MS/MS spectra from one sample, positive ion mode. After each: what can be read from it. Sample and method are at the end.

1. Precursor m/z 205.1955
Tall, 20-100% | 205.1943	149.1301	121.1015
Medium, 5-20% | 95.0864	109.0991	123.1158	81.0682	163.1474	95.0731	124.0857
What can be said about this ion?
Composition C15H25+; not identified further. Eluted at 6.2 min.

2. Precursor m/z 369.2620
Tall, 20-100% | 81.0696 [C6H9+]	95.0844 [C7H11+]	291.2319 [C19H31O2+]	93.0696 [C7H9+]	135.1148	149.1323 [C11H17+]	121.1019 [C9H13+]	231.2093 [C17H27+]	107.0851 [C8H11+]	109.1012 [C8H13+]
Best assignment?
Likely formula C21H36O5 ([M+H]+, ion C21H37O5+). A better scan would help confirm this. Estimated probability 0.71. Eluted at 6.2 min.
Structure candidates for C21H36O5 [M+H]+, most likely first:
- 1,4r-diacetoxy-2r-hydroxy-n-heptadec-16-yne, C#CCCCCCCCCCCCC(CC(O)COC(C)=O)OC(C)=O (11%)
- something else (89%)

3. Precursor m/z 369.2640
Tall, 20-100% | 231.2104 [C17H27+]	149.1334 [C11H17+]	135.1175 [C10H15+]	249.2209 [C17H29O+]	309.2410 [C19H33O3+]	95.0847 [C7H11+]	81.0684	109.1009 [C8H13+]	107.0879	121.0996
What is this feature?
Ion formula probably C21H37O5+. Estimated probability 0.85. Eluted at 6.6 min.

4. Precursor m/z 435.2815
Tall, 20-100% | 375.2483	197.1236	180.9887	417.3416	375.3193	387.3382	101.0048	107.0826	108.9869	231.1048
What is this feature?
No annotation. Eluted at 7.6 min.

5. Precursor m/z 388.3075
Tall, 20-100% | 311.2603 [C19H35O3+]	81.0699 [C6H9+]	95.0853 [C7H11+]	109.1020 [C8H13+]	233.2258	293.2503	251.2393	123.1189	353.2706 [C21H37O4+]	312.2643
What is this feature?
Tentatively 1,4r-diacetoxy-2r-hydroxy-n-heptadeca-16-ene, C=CCCCCCCCCCCCC(CC(O)COC(C)=O)OC(C)=O or a related isomer (C21H38O5, [M+NH4]+). Estimated probability 0.51. Eluted at 6.9 min.
Structure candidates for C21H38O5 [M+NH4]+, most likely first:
- 1,4r-diacetoxy-2r-hydroxy-n-heptadeca-16-ene, C=CCCCCCCCCCCCC(CC(O)COC(C)=O)OC(C)=O (30%)
- [(2R,4R)-2-acetyloxy-1-hydroxyheptadec-16-en-4-yl] acetate, C=CCCCCCCCCCCCC(CC(CO)OC(C)=O)OC(C)=O (12%)
- (9-acetyloxy-17-oxoheptadecan-8-yl) acetate, CCCCCCCC(OC(C)=O)C(CCCCCCCC=O)OC(C)=O (6%)
- 1,2r-diacetoxy-4r-hydroxy-n-heptadeca-16-ene, C=CCCCCCCCCCCCC(O)CC(COC(C)=O)OC(C)=O (5%)
- something else (47%)

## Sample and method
Organism: Homo sapiens
MS platform: impact
Study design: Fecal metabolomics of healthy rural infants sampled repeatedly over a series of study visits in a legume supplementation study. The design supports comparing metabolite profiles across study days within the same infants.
Clinical group: healthy
Extract: ethanol-water (9:1)
Time: day 12
Material: feces
Method: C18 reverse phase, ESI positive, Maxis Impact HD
Study: Malawi Legume Study
MassIVE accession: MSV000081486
